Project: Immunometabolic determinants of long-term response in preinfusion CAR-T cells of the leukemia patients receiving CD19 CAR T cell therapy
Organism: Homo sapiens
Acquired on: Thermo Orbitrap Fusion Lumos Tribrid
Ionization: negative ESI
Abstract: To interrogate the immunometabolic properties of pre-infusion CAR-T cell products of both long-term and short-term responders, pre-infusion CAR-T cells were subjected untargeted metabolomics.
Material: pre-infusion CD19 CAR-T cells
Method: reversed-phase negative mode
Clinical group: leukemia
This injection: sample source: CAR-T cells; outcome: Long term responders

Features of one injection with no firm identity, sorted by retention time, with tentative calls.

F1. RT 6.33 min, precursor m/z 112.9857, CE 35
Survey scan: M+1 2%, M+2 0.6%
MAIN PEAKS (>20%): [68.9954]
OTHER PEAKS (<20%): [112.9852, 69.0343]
[M-H]- of C2HF3O2, probably Trifluoroacetic acid, O=C(O)C(F)(F)F. Likely class: Carboxylic acids and derivatives. A better scan would help confirm this. Estimated probability 0.77.
Possible structures for C2HF3O2 [M-H]- (probability): Trifluoroacetic acid, O=C(O)C(F)(F)F 0.77; other 0.23
Peak assignments: 112.9852: C2F3O2- (precursor); 68.9954: CF3-

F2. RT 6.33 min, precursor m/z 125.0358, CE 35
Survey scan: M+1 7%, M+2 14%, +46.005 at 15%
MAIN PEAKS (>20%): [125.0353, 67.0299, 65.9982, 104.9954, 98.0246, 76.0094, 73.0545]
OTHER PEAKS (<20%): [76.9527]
Ion formula C5H5N2O2-; adduct and structure open. A better scan would help confirm this. Estimated probability 0.91.
Peak assignments: 125.0353: C5H5N2O2- (precursor); 98.0246: C4H4NO2-; 67.0299: C3H3N2-; 65.9982: C3NO-

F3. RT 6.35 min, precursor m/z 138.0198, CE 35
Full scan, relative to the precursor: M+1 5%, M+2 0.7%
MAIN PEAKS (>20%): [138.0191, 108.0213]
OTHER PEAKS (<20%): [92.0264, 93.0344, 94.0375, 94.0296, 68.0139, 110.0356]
Ion formula C6H4NO3-; adduct and structure open. A better scan would help confirm this.

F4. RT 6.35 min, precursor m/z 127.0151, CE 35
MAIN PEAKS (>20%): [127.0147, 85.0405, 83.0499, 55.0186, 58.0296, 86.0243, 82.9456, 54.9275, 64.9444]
Ion formula probably C4H3N2O3-. The spectrum may be mixed.

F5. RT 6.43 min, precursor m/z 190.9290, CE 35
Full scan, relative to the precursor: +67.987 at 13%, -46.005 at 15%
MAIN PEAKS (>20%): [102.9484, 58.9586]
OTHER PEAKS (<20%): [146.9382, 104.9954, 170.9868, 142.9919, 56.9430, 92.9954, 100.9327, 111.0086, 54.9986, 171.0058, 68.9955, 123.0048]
Likely inorganic or metal-containing ion. Estimated probability 0.80.

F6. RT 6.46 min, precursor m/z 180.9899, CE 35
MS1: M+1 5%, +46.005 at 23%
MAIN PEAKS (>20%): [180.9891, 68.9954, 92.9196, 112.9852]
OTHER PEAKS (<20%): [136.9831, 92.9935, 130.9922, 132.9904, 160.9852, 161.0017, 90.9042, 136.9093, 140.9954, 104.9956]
Ion formula C4F7-; adduct and structure open. This ion alone may not settle the call.

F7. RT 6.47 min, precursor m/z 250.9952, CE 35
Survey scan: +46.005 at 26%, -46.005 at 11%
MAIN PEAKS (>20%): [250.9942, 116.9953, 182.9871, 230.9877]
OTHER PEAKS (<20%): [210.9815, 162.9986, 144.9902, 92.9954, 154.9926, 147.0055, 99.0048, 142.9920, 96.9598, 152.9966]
Ion formula probably C7H2F7O2-. Estimated probability 0.70.
Peak assignments: 250.9942: C7H2F7O2- (precursor); 230.9877: C7HF6O2-; 162.9986: C4HF6-; 142.9920: C4F5-; 116.9953: C5F3-; 99.0048: C5HF2-; 92.9954: C3F3-

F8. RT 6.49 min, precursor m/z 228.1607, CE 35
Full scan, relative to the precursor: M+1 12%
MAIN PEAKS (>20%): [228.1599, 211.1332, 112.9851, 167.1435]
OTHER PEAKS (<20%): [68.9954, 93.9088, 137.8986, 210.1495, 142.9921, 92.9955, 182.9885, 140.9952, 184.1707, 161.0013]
Ion C12H22NO3-, likely [M-H]- of C12H23NO3; structure open.

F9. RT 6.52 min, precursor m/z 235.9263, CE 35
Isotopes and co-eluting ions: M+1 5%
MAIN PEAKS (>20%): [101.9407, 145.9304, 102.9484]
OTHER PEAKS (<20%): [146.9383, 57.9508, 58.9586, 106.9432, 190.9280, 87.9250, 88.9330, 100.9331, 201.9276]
Likely inorganic or metal-containing ion. Estimated probability 0.80.

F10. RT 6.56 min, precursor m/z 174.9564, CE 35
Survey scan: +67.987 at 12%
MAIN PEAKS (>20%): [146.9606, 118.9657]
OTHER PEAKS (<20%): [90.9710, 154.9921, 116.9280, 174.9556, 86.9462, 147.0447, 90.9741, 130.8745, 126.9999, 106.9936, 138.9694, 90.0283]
Reads as calcium adduct ion (CaC3H3O6-). Estimated probability 0.89.

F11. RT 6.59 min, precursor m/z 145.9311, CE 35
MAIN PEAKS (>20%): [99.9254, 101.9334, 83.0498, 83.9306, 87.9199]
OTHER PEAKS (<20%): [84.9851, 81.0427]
Likely inorganic or metal-containing ion. Estimated probability 0.80.

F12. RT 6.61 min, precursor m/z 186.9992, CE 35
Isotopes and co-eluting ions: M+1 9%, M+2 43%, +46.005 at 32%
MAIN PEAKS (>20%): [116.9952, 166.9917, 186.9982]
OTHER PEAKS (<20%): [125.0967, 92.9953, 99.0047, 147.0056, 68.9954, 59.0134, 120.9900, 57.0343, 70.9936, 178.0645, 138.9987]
Ion C6HF6-, likely [M-H]- of C6H2F6; structure open. Estimated probability 0.77.
Possible structures for C6H2F6 [M-H]- (probability): FC(F)(F)C#CC=CC(F)(F)F (in silico) 0.12; other 0.88
Peak assignments: 186.9982: C6HF6- (precursor); 166.9917: C6F5-; 116.9952: C5F3-; 99.0047: C5HF2-; 92.9953: C3F3-; 68.9954: CF3-

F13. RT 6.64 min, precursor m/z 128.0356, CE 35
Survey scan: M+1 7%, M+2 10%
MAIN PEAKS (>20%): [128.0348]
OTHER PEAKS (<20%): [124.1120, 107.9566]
Ion formula C5H6NO3-; adduct and structure open. A better scan would help confirm this.

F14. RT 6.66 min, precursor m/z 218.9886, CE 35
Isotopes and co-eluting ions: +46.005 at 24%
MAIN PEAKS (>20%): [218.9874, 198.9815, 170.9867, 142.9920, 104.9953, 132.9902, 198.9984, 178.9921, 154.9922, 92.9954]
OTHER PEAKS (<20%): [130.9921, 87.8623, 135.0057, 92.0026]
Ion formula probably C6HF6O2-. Estimated probability 0.66.
Possible structures for C6H2F6O2 [M-H]- (probability): 4,4,5,5,6,6-hexafluorocyclohexane-1,3-dione, O=C1CC(=O)C(F)(F)C(F)(F)C1(F)F 0.08; OC1=C(F)C(F)(F)C(F)(F)C(O)=C1F (in silico) 0.04; other 0.88
Peak assignments: 218.9874: C6HF6O2- (precursor); 198.9815: C6F5O2-; 170.9867: C5F5O-; 154.9922: C5F5-; 142.9920: C4F5-; 132.9902: C5F3O-; 130.9921: C3F5-; 104.9953: C4F3-; 92.9954: C3F3-

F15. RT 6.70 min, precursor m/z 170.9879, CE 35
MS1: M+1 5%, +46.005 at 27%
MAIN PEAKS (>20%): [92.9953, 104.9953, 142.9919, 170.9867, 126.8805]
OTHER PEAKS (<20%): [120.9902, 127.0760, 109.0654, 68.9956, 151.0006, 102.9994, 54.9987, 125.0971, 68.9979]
Ion formula probably C5F5O-. Estimated probability 0.82.
Possible structures for C5HF5O [M-H]- (probability): 3,4,4,5,5-pentafluorocyclopent-2-en-1-one, O=C1C=C(F)C(F)(F)C1(F)F 0.07; 2,3,4,5,6-pentafluoro-2H-pyran, FC1=C(F)C(F)=C(F)C(F)O1 0.04; O=C1C(F)=CC(F)(F)C1(F)F (in silico) 0.04; other 0.85
Peak assignments: 170.9867: C5F5O- (precursor); 142.9919: C4F5-; 120.9902: C4F3O-; 104.9953: C4F3-; 92.9953: C3F3-; 68.9956: CF3-; 54.9987: C3F-

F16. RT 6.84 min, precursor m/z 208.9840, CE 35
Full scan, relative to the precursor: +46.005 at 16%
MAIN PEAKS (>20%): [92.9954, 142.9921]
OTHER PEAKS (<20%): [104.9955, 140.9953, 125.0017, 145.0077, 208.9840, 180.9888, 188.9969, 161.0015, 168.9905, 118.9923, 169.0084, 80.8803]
Ion C5F7O-, likely [M-H]- of C5HF7O; structure open. Estimated probability 0.81.
Peak assignments: 208.9840: C5F7O- (precursor); 180.9888: C4F7-; 142.9921: C4F5-; 118.9923: C2F5-; 104.9955: C4F3-; 92.9954: C3F3-

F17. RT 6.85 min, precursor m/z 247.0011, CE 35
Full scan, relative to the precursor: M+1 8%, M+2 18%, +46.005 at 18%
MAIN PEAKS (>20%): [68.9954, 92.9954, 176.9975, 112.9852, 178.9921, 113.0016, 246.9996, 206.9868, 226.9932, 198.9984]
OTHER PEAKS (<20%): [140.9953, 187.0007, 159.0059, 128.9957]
Ion C8H2F7O-, likely [M-H]- of C8H3F7O; structure open. A better scan would help confirm this. Estimated probability 0.86.
Possible structures for C8H3F7O [M-H]- (probability): 4-fluoro-3,5-bis(trifluoromethyl)phenol, Oc1cc(C(F)(F)F)c(F)c(C(F)(F)F)c1 0.08; 2-fluoro-3,5-bis(trifluoromethyl)phenol, Oc1cc(C(F)(F)F)cc(C(F)(F)F)c1F 0.06; 3-fluoro-4,5-bis(trifluoromethyl)phenol, Oc1cc(F)c(C(F)(F)F)c(C(F)(F)F)c1 0.06; 2-fluoro-3,4-bis(trifluoromethyl)phenol, Oc1ccc(C(F)(F)F)c(C(F)(F)F)c1F 0.04; 3-fluoro-2,5-bis(trifluoromethyl)phenol, Oc1cc(C(F)(F)F)cc(F)c1C(F)(F)F 0.04; other 0.72
Peak assignments: 246.9996: C8H2F7O- (precursor); 226.9932: C8HF6O-; 178.9921: C7F5-; 92.9954: C3F3-; 68.9954: CF3-

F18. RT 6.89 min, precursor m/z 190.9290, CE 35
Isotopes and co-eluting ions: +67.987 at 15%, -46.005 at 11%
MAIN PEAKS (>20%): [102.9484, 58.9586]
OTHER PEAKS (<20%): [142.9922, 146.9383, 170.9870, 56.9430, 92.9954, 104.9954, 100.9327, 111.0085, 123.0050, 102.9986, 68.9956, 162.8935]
Likely inorganic or metal-containing ion. Estimated probability 0.80.

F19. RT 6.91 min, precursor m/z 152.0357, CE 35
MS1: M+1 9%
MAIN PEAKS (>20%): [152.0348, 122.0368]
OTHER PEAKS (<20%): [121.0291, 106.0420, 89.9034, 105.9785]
Ion C7H6NO3-, likely [M-H]- of C7H7NO3; structure open.

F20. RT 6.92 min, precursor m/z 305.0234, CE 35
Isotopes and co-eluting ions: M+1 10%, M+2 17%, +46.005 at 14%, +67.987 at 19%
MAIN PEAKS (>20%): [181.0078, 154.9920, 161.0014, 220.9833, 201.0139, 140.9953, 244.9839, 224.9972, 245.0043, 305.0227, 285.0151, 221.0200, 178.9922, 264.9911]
Reads as salt cluster ion (C8H12O8Na3-). A better scan would help confirm this. Estimated probability 0.95.

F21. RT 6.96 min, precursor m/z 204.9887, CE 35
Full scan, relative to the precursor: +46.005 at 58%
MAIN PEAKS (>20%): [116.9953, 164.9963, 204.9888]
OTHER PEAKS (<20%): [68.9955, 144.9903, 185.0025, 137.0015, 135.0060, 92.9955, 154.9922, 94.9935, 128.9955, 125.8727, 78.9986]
Ion formula probably C6F7-. This ion alone may not settle the call. Much of the strong signal is not assigned to this ion.

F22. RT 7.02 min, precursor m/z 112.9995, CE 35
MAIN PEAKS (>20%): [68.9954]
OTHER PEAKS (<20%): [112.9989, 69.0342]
Ion formula C3HN2O3-; adduct and structure open. Much of the strong signal is not assigned to this ion. The spectrum may be mixed.

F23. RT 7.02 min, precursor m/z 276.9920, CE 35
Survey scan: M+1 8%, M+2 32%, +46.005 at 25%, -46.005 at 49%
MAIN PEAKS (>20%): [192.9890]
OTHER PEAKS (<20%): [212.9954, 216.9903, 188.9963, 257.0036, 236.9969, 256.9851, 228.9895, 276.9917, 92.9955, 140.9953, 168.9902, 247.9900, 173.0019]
Ion formula probably C6H4F6NaO4-. This ion alone may not settle the call. Estimated probability 0.77.
Peak assignments: 276.9917: C6H4F6NaO4- (precursor); 256.9851: C6H3F5NaO4-; 228.9895: C5H3F5NaO3-; 216.9903: C4H3F5NaO3-; 212.9954: C5H3F5NaO2-; 192.9890: C5H2F4NaO2-

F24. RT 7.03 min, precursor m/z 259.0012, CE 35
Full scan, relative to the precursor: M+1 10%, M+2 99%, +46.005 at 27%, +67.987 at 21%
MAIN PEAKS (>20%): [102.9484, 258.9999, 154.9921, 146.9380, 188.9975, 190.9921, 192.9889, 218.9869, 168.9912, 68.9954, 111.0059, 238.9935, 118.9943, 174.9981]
Neutral losses: HF to 238.9935. Formula: undetermined. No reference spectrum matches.

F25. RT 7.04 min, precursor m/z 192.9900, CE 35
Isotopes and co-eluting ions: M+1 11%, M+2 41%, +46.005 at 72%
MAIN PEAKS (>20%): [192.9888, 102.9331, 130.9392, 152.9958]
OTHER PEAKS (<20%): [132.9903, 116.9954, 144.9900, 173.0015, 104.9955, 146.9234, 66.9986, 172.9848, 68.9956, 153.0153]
Ion formula probably C5F7-. This ion alone may not settle the call. Much of the strong signal is not assigned to this ion.

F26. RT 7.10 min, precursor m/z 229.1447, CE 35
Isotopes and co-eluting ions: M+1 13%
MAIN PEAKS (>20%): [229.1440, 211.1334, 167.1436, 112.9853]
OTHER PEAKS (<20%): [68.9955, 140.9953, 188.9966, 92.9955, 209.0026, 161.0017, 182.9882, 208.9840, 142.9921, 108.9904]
Tentatively the lipid FA 12:1;O2 (C12H22O4, [M-H]-). Estimated probability 0.52.
Peak assignments: 229.1440: C12H21O4- (precursor); 211.1334: C12H19O3-; 167.1436: C11H19O-

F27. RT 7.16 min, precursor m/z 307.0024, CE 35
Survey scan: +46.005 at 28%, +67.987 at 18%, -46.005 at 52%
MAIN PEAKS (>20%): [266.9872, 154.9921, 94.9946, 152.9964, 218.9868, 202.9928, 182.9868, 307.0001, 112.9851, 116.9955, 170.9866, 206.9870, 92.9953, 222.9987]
The ion at 152.9964 would be the monomer if this is a proton-bound dimer. Formula: undetermined. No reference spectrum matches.

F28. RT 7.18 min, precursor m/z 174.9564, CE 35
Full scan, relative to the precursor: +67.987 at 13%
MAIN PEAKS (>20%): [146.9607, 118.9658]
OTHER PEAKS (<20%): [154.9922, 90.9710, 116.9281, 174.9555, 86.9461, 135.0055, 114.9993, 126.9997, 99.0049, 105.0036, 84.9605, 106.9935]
Reads as calcium adduct ion (CaC3H3O6-). Estimated probability 0.89.

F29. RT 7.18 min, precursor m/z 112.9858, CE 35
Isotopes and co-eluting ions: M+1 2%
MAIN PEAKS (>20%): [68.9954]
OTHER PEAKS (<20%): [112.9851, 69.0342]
Ion C2F3O2-, likely [M-H]- of C2HF3O2; structure open. Likely class: Carboxylic acids and derivatives. A better scan would help confirm this. Estimated probability 0.91.
Possible structures for C2HF3O2 [M-H]- (probability): Trifluoroacetic acid, O=C(O)C(F)(F)F 0.48; 2,2-difluoro-2-hydroxyacetyl fluoride, O=C(F)C(O)(F)F 0.09; 3,3,4-trifluorodioxetane, FC1OOC1(F)F 0.04; other 0.39
Peak assignments: 112.9851: C2F3O2- (precursor); 68.9954: CF3-
